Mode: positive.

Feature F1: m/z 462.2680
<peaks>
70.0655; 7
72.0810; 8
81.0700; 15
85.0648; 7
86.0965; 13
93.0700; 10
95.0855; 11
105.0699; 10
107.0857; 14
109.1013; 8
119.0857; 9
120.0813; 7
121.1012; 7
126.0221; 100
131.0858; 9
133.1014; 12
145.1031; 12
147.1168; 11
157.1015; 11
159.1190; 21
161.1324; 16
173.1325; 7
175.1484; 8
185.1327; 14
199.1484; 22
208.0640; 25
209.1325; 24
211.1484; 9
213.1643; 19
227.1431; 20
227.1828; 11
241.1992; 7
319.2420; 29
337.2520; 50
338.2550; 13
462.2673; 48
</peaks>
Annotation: Best ion formula, uncertain: C26H40NO4S+. Estimated probability 0.64. Retention time: 193 s.
Peak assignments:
  462.2673 = C26H40NO4S+ (precursor)
  337.2520 = C24H33O+ (C2H7NO3S lost)
  319.2420 = C24H31+ (C2H9NO4S lost)
  241.1992 = C15H29S+
  227.1828 = C14H27S+
  227.1431 = C16H19O+
  213.1643 = C16H21+
  211.1484 = C16H19+
  209.1325 = C16H17+
  208.0640 = C7H14NO4S+
  199.1484 = C15H19+
  185.1327 = C14H17+
  175.1484 = C13H19+
  173.1325 = C13H17+
  161.1324 = C12H17+
  157.1015 = C12H13+
  147.1168 = C11H15+
  133.1014 = C10H13+
  131.0858 = C10H11+
  126.0221 = C2H8NO3S+
  121.1012 = C9H13+
  120.0813 = C8H10N+
  119.0857 = C9H11+
  109.1013 = C8H13+
  107.0857 = C8H11+
  105.0699 = C8H9+
  95.0855 = C7H11+
  93.0700 = C7H9+
  86.0965 = C5H12N+
  85.0648 = C5H9O+
  81.0700 = C6H9+
  72.0810 = C4H10N+
  70.0655 = C4H8N+

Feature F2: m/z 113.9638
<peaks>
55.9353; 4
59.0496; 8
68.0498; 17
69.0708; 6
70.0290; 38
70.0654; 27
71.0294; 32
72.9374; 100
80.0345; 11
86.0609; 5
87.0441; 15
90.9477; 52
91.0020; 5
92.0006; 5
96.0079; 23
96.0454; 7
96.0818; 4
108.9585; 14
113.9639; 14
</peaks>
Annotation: Probably not a sample metabolite as such: iron adduct ion, FeC2H4NO+. Estimated probability 0.97. Retention time: 206 s.

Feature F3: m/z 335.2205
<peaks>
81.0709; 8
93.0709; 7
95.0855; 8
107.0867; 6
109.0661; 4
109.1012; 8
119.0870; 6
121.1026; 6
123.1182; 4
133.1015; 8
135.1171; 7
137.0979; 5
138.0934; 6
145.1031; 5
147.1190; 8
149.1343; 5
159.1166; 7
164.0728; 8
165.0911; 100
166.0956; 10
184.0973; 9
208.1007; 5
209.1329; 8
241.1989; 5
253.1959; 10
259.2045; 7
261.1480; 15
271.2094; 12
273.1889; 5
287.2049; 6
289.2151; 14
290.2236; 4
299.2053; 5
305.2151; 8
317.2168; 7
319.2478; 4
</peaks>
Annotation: Ion C20H31O4+, likely [M+H]+ of C20H30O4; structure open. Estimated probability 0.84. Retention time: 211 s.
Peak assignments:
  289.2151 = C19H29O2+ (CH2O2 lost)
  261.1480 = C16H21O3+ (C4H10O lost)
  259.2045 = C18H27O+ (C2H4O3 lost)
  253.1959 = C19H25+ (CH6O4 lost)
  165.0911 = C10H13O2+ (C10H18O2 lost)
  159.1166 = C12H15+ (C8H16O4 lost)
  135.1171 = C10H15+
  133.1015 = C10H13+
  109.1012 = C8H13+
  107.0867 = C8H11+
  95.0855 = C7H11+
  93.0709 = C7H9+
  81.0709 = C6H9+

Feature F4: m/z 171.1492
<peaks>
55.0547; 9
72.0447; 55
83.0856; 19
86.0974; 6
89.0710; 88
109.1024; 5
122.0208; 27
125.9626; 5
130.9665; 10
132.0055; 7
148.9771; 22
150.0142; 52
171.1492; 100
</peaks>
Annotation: [M+H]+ of C9H18N2O; best candidate, uncertain: 3-Cyclohexyl-1,1-dimethylurea, CN(C)C(=O)NC1CCCCC1. Estimated probability 0.62. Retention time: 190 s.
Possible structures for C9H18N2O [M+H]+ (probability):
  3-Cyclohexyl-1,1-dimethylurea, CN(C)C(=O)NC1CCCCC1 62%
  not listed 38%
Peak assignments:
  171.1492 = C9H19N2O+ (precursor)
  109.1024 = C8H13+ (CH6N2O lost)
  89.0710 = C3H9N2O+ (C6H10 lost)
  86.0974 = C5H12N+ (C4H7NO lost)
  83.0856 = C6H11+ (C3H8N2O lost)
  72.0447 = C3H6NO+ (C6H13N lost)
  55.0547 = C4H7+ (C5H12N2O lost)

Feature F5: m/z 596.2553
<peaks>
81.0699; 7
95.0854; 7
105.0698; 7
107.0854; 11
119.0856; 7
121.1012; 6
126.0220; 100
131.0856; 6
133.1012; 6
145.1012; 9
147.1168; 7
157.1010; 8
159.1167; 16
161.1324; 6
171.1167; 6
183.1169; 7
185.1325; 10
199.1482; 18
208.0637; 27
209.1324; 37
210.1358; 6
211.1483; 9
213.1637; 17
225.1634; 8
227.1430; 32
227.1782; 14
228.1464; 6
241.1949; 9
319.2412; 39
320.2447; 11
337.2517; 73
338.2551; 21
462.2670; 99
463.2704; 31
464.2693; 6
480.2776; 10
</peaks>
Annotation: Tentatively 3-Sulfocholyltaurine, CC(CCC(=O)NCCS(=O)(=O)O)C1CCC2C3C(O)CC4CC(OS(=O)(=O)O)CCC4(C)C3CC(O)C12C or a related isomer (C26H45NO10S2, [M+H]+). Estimated probability 0.52. Retention time: 206 s.
Possible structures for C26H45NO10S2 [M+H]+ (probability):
  3-Sulfocholyltaurine, CC(CCC(=O)NCCS(=O)(=O)O)C1CCC2C3C(O)CC4CC(OS(=O)(=O)O)CCC4(C)C3CC(O)C12C 40%
  CC(CCC(=O)NCCS(=O)(=O)O)C1CCC2C3C(OS(=O)(=O)O)CC4CC(O)CCC4(C)C3CC(O)C12C 13%
  CC(CCC(=O)NCCS(=O)(=O)O)C1CCC2C3C(OS(=O)(=O)O)C(O)C4CC(O)CCC4(C)C3CCC12C 6%
  not listed 41%
Peak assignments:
  480.2776 = C22H42NO10+ (C4H4S2 lost)
  462.2670 = C22H40NO9+ (C4H6OS2 lost)
  337.2517 = C24H33O+
  319.2412 = C24H31+
  241.1949 = C18H25+
  227.1782 = C17H23+
  227.1430 = C16H19O+
  225.1634 = C17H21+
  213.1637 = C16H21+
  211.1483 = C16H19+
  209.1324 = C16H17+
  208.0637 = C7H14NO4S+
  199.1482 = C15H19+
  185.1325 = C14H17+
  183.1169 = C14H15+
  171.1167 = C13H15+
  161.1324 = C12H17+
  159.1167 = C12H15+
  157.1010 = C12H13+
  147.1168 = C11H15+
  145.1012 = C11H13+
  133.1012 = C10H13+
  131.0856 = C10H11+
  126.0220 = C2H8NO3S+
  121.1012 = C9H13+
  119.0856 = C9H11+
  107.0854 = C8H11+
  105.0698 = C8H9+
  95.0854 = C7H11+
  81.0699 = C6H9+

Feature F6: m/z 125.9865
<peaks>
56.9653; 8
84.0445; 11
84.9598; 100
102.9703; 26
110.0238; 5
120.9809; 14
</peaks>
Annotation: Probably not a sample metabolite as such: calcium adduct ion, CaC3H4NO2+. Estimated probability 0.65. Retention time: 209 s.

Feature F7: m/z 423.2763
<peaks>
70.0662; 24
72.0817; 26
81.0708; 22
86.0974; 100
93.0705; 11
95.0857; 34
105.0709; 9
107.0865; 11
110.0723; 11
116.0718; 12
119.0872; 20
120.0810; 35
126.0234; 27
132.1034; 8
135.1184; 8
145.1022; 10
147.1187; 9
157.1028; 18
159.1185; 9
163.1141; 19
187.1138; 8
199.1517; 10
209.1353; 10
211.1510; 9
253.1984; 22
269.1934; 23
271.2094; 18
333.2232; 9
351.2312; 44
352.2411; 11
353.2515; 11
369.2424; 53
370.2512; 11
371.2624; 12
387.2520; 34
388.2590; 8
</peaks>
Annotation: Fragments with one fitting formula: 145.1022 C11H13+, 120.0810 C8H10N+, 116.0718 C5H10NO2+, 107.0865 C8H11+, 105.0709 C8H9+, 95.0857 C7H11+, 93.0705 C7H9+, 86.0974 C5H12N+, 81.0708 C6H9+, 72.0817 C4H10N+, 70.0662 C4H8N+. Possible markers: 120.0810 (phenylalanine immonium), 86.0974 (leucine or isoleucine immonium), 70.0662 (proline immonium). Retention time: 195 s.

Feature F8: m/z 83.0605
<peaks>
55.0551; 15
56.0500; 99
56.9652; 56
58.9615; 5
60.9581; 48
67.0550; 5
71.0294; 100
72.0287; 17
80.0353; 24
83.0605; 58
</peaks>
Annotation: Ion formula C4H7N2+; adduct and structure open. This scan alone may not settle the call. Some main peaks are unassigned, so the spectrum may be mixed. Retention time: 192 s.

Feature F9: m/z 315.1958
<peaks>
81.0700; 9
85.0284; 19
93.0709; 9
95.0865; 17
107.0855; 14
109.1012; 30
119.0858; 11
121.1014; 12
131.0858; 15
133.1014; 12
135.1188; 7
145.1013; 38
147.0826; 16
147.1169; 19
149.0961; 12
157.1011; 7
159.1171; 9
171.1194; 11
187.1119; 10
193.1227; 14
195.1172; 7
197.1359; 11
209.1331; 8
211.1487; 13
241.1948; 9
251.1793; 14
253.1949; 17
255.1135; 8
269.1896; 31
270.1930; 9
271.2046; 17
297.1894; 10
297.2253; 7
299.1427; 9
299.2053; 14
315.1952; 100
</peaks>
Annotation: Precursor loses CO2 to 271.2046, CH2O2 to 269.1896, CH2O2 + H2O to 251.1793, C2H2O3 to 241.1948. Fragments with one fitting formula: 159.1171 C12H15+, 157.1011 C12H13+, 147.1169 C11H15+, 145.1013 C11H13+, 133.1014 C10H13+, 131.0858 C10H11+, 121.1014 C9H13+, 119.0858 C9H11+, 109.1012 C8H13+, 107.0855 C8H11+, 95.0865 C7H11+, 93.0709 C7H9+, 85.0284 C4H5O2+, 81.0700 C6H9+. Retention time: 213 s.

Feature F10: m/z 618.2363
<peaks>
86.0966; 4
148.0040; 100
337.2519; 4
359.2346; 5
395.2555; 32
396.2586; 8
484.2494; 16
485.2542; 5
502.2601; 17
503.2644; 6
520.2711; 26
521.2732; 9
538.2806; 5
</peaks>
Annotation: Tentatively 3-Sulfocholyltaurine, CC(CCC(=O)NCCS(=O)(=O)O)C1CCC2C3C(O)CC4CC(OS(=O)(=O)O)CCC4(C)C3CC(O)C12C or a related isomer (C26H45NO10S2, [M+Na]+). Estimated probability 0.52. Retention time: 206 s.
Possible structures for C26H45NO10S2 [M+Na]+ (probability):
  3-Sulfocholyltaurine, CC(CCC(=O)NCCS(=O)(=O)O)C1CCC2C3C(O)CC4CC(OS(=O)(=O)O)CCC4(C)C3CC(O)C12C 14%
  CC(CCC(=O)NCCS(=O)(=O)O)C1CCC2C3C(OS(=O)(=O)O)CC4CC(O)CCC4(C)C3CC(O)C12C 9%
  CC(CCC(=O)NCCS(=O)(=O)O)C1CCC2C3C(OS(=O)(=O)O)C(O)C4CC(O)CCC4(C)C3CCC12C 7%
  not listed 70%
Peak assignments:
  538.2806 = C26H45NNaO7S+ (SO3 lost)
  520.2711 = C26H43NNaO6S+ (H2O4S lost)
  86.0966 = C5H12N+

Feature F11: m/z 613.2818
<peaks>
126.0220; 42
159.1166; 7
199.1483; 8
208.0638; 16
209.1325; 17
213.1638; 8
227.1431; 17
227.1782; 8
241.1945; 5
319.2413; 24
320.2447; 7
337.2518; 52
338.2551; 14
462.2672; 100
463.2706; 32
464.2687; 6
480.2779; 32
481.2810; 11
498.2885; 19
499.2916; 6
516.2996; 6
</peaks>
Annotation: Tentatively 3-Sulfocholyltaurine, CC(CCC(=O)NCCS(=O)(=O)O)C1CCC2C3C(O)CC4CC(OS(=O)(=O)O)CCC4(C)C3CC(O)C12C or a related isomer (C26H45NO10S2, [M+NH4]+). Likely class: Steroids and steroid derivatives. Estimated probability 0.52. Retention time: 206 s.
Possible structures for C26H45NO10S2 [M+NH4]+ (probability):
  3-Sulfocholyltaurine, CC(CCC(=O)NCCS(=O)(=O)O)C1CCC2C3C(O)CC4CC(OS(=O)(=O)O)CCC4(C)C3CC(O)C12C 28%
  CC(CCC(=O)NCCS(=O)(=O)O)C1CCC2C3C(OS(=O)(=O)O)CC4CC(O)CCC4(C)C3CC(O)C12C 14%
  CC(CCC(=O)NCCS(=O)(=O)O)C1CCC2C3C(O)CC4CC(O)CCC4(C)C3CC(OS(=O)(=O)O)C12C (in silico) 3%
  not listed 55%
Peak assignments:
  516.2996 = C26H46NO7S+ (H3NO3S lost)
  498.2885 = C23H48NO6S2+ (C3HNO4 lost)
  464.2687 = C22H42NO7S+ (C4H7NO3S lost)
  241.1945 = C18H25+
  227.1782 = C17H23+
  227.1431 = C16H19O+
  213.1638 = C16H21+
  208.0638 = C7H14NO4S+
  199.1483 = C15H19+
  159.1166 = C12H15+
  126.0220 = C2H8NO3S+

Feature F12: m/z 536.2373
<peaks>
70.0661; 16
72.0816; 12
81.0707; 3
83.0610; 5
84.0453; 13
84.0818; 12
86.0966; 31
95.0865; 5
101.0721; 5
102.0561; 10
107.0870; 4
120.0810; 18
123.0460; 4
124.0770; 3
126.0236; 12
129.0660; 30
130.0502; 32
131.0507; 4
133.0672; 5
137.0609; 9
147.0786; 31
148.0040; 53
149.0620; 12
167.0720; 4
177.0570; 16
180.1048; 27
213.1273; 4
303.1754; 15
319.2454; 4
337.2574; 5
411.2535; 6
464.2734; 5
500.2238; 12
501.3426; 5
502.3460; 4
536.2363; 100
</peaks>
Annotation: Best ion formula, uncertain: C21H38N5O9S+. The call may need more than this one scan. Estimated probability 0.60. Retention time: 202 s.
Peak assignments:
  536.2363 = C21H38N5O9S+ (precursor)
  464.2734 = C19H38N5O8+ (C2OS lost)
  303.1754 = C14H27N2O3S+
  213.1273 = C15H17O+
  180.1048 = C7H18NO2S+
  147.0786 = C8H9N3+•
  137.0609 = C8H9O2+
  130.0502 = C5H8NO3+
  129.0660 = C5H9N2O2+
  126.0236 = C5H6N2S+•
  120.0810 = C8H10N+
  102.0561 = C4H8NO2+
  101.0721 = C4H9N2O+
  95.0865 = C7H11+
  86.0966 = C5H12N+
  84.0818 = C5H10N+
  84.0453 = C4H6NO+
  83.0610 = C4H7N2+
  81.0707 = C6H9+
  72.0816 = C4H10N+
  70.0661 = C4H8N+

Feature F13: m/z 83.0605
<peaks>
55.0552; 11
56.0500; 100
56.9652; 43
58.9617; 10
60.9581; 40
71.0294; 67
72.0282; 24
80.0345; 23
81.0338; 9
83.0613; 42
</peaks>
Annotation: Ion formula C4H7N2+; adduct and structure open. This scan alone may not settle the call. Some main peaks are unassigned, so the spectrum may be mixed. Retention time: 213 s.

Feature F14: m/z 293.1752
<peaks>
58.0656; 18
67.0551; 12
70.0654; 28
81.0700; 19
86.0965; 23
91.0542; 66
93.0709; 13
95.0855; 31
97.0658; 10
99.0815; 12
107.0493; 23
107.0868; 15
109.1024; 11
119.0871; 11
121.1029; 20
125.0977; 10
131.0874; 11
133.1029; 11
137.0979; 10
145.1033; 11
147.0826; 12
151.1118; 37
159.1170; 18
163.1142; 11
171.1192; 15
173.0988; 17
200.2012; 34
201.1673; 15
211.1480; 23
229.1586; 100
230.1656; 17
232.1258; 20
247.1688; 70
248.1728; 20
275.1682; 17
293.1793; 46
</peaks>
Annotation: Precursor loses CH2O2 to 247.1688, CH2O2 + H2O to 229.1586. Fragments with one fitting formula: 159.1170 C12H15+, 109.1024 C8H13+, 99.0815 C6H11O+, 97.0658 C6H9O+, 95.0855 C7H11+, 93.0709 C7H9+, 91.0542 C7H7+, 86.0965 C5H12N+, 81.0700 C6H9+, 70.0654 C4H8N+, 67.0551 C5H7+, 58.0656 C3H8N+. Possible markers: 91.0542 (benzyl or tropylium), 86.0965 (leucine or isoleucine immonium), 70.0654 (proline immonium). Retention time: 201 s.

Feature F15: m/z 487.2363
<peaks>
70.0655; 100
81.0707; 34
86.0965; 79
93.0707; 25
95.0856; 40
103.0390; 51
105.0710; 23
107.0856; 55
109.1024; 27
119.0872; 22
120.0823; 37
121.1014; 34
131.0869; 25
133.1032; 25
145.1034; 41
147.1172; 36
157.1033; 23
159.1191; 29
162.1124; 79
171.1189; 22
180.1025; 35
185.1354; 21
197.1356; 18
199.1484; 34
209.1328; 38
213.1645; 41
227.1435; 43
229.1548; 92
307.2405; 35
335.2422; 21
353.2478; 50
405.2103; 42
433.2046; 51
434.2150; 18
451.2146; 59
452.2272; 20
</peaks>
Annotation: Precursor loses 2 H2O to 451.2146, 3 H2O to 433.2046. Fragments with one fitting formula: 147.1172 C11H15+, 121.1014 C9H13+, 109.1024 C8H13+, 107.0856 C8H11+, 105.0710 C8H9+, 103.0390 C4H7O3+, 95.0856 C7H11+, 93.0707 C7H9+, 86.0965 C5H12N+, 81.0707 C6H9+, 70.0655 C4H8N+. Possible markers: 86.0965 (leucine or isoleucine immonium), 70.0655 (proline immonium). Retention time: 211 s.

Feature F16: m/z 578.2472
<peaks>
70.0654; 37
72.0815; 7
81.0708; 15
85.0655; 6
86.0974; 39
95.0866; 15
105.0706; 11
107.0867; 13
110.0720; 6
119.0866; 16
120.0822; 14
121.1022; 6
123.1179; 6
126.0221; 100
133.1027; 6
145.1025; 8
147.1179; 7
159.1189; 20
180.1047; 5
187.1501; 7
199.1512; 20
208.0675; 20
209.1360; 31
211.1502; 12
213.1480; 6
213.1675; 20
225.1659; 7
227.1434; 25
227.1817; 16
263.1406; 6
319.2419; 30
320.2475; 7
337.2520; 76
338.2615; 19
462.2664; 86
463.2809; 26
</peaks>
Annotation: Tentatively 3-Sulfocholyltaurine, CC(CCC(=O)NCCS(=O)(=O)O)C1CCC2C3C(O)CC4CC(OS(=O)(=O)O)CCC4(C)C3CC(O)C12C or a related isomer (C26H45NO10S2, [M+H-H2O]+). Estimated probability 0.52. Retention time: 212 s.
Possible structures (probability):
  3-Sulfocholyltaurine, CC(CCC(=O)NCCS(=O)(=O)O)C1CCC2C3C(O)CC4CC(OS(=O)(=O)O)CCC4(C)C3CC(O)C12C as [M+H-H2O]+ 20%
  CC(CCC(=O)NCCS(=O)(=O)O)C1CCC2C3C(OS(=O)(=O)O)CC4CC(O)CCC4(C)C3CC(O)C12C as [M+H-H2O]+ 7%
  CC(CCC(=O)NCCS(=O)(=O)O)C1CCC2C3C(O)C=C4CC(OS(=O)(=O)O)CCC4(C)C3CCC12C as [M+H]+ 6%
  not listed 67%
Peak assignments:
  337.2520 = C24H33O+
  319.2419 = C24H31+
  227.1817 = C14H27S+
  227.1434 = C16H19O+
  225.1659 = C14H25S+
  213.1675 = C13H25S+
  213.1480 = C12H21O3+
  211.1502 = C13H23S+
  209.1360 = C13H21S+
  199.1512 = C12H23S+
  180.1047 = C7H18NO2S+
  147.1179 = C11H15+
  126.0221 = C2H8NO3S+
  123.1179 = C9H15+
  121.1022 = C9H13+
  119.0866 = C9H11+
  107.0867 = C8H11+
  105.0706 = C8H9+
  95.0866 = C7H11+
  86.0974 = C5H12N+
  85.0655 = C5H9O+
  81.0708 = C6H9+
  72.0815 = C4H10N+
  70.0654 = C4H8N+

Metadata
Species: Mus musculus
Acquired on: Q-Exactive
Preparation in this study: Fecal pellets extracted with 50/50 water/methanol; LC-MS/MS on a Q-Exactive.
Genotype: LDLR knockout
Extract: 50/50 water/methanol
Setting: On counter
Material: feces
Treatment: room air control
Cage: 4
Dose: 8 weeks
Medium: high-fat diet
Latitude and longitude as deposited: 32.84 N, 117.26 W
Time: collection 4
Dataset: Mouse Fecal Metabolites
Keywords: Mouse, Fecal, Feces
